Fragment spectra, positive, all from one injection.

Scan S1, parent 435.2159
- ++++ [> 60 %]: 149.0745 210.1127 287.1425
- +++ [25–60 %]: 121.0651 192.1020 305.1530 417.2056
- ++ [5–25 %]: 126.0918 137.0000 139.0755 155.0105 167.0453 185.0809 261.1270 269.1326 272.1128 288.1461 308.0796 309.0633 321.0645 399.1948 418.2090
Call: Tentative formulas, best first: C19H35N2O7S+ (score 0.57, explains 77%). If right, neutral C19H34N2O7S, [M+H]+. Assuming C19H35N2O7S+: fragment formulas: 417.2056 C19H33N2O6S+, 287.1425 C13H23N2O3S+, 210.1127 C11H16NO3+, 149.0745 C5H13N2OS+. Losses from the precursor: H2O to 417.2056, 2 H2O to 399.1948. Retention 104 s.

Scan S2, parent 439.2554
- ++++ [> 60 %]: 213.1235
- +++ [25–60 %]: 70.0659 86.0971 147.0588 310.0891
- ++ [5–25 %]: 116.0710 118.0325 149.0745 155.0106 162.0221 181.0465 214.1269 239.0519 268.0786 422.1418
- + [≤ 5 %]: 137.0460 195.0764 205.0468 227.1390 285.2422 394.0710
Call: Fragments with one fitting formula: 116.0710 C5H10NO2+, 86.0971 C5H12N+. Retention 105 s.

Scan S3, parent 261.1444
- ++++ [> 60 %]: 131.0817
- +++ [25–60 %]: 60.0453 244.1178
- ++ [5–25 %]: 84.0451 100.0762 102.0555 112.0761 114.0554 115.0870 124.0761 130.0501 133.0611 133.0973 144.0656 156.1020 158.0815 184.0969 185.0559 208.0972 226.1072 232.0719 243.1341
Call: C11H21N2O5+; most likely C11H20N2O5 as [M+H]+. No structure assigned. (p = 0.81). Retention 106 s.

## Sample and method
Species: Streptomyces nojiriensis
Mass spectrometer: Q Exactive HF
Preparation in this study: Culture extract analysed by LC-MS/MS on a Q Exactive HF; HPLC with UV detection at 310 and 420 nm; molecular networking on GNPS.
Genome: CP071139
Strain: JCM 3382
Material: culture extract
Genotype: wild type
Title: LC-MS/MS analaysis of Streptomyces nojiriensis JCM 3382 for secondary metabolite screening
